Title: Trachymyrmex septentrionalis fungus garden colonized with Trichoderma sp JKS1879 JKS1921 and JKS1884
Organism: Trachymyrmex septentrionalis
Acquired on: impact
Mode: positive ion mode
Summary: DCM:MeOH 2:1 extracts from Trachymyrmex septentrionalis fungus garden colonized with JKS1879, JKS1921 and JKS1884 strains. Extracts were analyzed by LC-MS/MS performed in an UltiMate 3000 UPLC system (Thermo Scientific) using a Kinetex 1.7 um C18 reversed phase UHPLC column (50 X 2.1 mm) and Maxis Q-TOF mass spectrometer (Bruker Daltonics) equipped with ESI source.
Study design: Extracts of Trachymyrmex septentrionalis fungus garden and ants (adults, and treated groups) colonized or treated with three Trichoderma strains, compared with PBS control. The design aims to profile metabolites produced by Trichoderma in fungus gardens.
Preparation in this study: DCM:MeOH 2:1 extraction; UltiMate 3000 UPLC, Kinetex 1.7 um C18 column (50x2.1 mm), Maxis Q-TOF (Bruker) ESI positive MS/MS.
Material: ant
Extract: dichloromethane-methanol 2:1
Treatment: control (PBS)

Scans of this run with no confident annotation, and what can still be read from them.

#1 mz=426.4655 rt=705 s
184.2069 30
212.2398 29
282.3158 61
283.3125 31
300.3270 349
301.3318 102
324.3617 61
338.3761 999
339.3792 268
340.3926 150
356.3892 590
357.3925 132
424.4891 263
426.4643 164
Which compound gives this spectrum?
Tentative composition C28H60NO+. A better scan would help confirm this.

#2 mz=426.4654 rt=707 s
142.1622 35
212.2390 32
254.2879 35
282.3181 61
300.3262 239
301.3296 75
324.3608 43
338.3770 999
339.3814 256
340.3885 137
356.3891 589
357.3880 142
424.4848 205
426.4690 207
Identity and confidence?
Tentative composition C28H60NO+. A better scan would help confirm this.

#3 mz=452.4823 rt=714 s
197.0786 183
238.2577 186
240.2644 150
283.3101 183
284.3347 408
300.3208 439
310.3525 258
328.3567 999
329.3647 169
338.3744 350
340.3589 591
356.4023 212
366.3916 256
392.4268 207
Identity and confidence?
Tentative composition C30H62NO+. A better scan would help confirm this.

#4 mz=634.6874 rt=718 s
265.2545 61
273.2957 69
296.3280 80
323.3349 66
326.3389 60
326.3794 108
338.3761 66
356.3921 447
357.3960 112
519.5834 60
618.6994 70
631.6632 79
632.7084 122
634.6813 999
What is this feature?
Formula candidates: C43H88NO+, score 0.13.

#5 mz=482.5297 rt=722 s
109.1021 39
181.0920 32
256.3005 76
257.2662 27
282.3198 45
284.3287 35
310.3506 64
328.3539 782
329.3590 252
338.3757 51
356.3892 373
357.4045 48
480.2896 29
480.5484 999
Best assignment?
Ion formula C32H68NO+; adduct and structure open. A better scan would help confirm this. Some main peaks are unassigned, so the spectrum may be mixed.

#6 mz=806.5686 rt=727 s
146.9848 999 C4H4O4P+
147.9872 79
164.9938 87 C2H7NaO5P+
184.0785 57
207.9998 119 C3H8NNaO6P+
601.5175 296 C37H70NaO4+
602.5137 90 C36H69NNaO4+
603.5158 58
623.5026 614
624.5110 197 C35H72NNaO4P+
625.5050 62
747.4964 320 C41H73NaO8P+ (C3H9N lost)
748.5003 203
806.5685 422 C44H82NNaO8P+ precursor
Which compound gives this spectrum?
Tentative composition C44H82NNaO8P+. Class: Glycerophospholipids. Estimated probability 0.74.

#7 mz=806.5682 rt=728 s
146.9844 999 C4H4O4P+
147.9870 44
164.9945 51
184.0735 51
207.9988 71 C3H8NNaO6P+
601.5190 214 C37H70NaO4+
602.5211 92
603.5145 53
623.4995 543
624.5070 215
625.5060 98
747.4933 275
748.4930 155 C40H72NNaO8P+ (C4H10 lost)
806.5701 360 C44H82NNaO8P+ precursor
What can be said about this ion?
Tentative composition C44H82NNaO8P+. Class: Glycerophospholipids. Estimated probability 0.74.

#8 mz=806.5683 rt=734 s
146.9843 999 C4H4O4P+
164.9951 47
208.0002 44 C3H8NNaO6P+
226.9520 50
467.2531 49
601.5209 219
602.5220 104
623.5019 705
624.5021 266
625.5042 100
747.4929 341
748.4973 208
749.5004 56
806.5690 382 C44H82NNaO8P+ precursor
What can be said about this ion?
Tentative composition C44H82NNaO8P+. Class: Glycerophospholipids. Estimated probability 0.74.

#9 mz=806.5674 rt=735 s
146.9846 999 C4H4O4P+
147.9887 38
164.9978 60
184.0749 90
207.9993 58 C3H8NNaO6P+
601.5181 280 C37H70NaO4+
602.5242 106
623.4994 550
624.5019 254
625.5073 58
747.4932 292
748.4957 116
749.4983 42
806.5673 315 C44H82NNaO8P+ precursor
What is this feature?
Tentative composition C44H82NNaO8P+. Class: Glycerophospholipids. Estimated probability 0.74.

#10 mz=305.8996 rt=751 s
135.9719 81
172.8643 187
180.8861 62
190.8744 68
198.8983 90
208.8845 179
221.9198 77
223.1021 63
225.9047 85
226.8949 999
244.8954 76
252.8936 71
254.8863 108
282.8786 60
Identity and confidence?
Likely inorganic or metal-containing ion. Estimated probability 0.65.

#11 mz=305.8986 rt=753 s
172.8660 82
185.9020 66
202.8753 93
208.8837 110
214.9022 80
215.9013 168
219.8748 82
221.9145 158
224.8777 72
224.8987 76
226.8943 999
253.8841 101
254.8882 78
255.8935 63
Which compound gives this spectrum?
Likely inorganic or metal-containing ion. Estimated probability 0.65.

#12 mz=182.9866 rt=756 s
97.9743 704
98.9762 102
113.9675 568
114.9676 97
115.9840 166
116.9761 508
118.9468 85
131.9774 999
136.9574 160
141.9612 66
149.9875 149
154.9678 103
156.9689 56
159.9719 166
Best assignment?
Likely inorganic or metal-containing ion. Estimated probability 0.80.

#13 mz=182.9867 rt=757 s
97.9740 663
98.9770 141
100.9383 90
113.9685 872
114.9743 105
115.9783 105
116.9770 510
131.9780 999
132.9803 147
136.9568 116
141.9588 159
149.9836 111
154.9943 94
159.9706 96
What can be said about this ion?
Likely inorganic or metal-containing ion. Estimated probability 0.80.
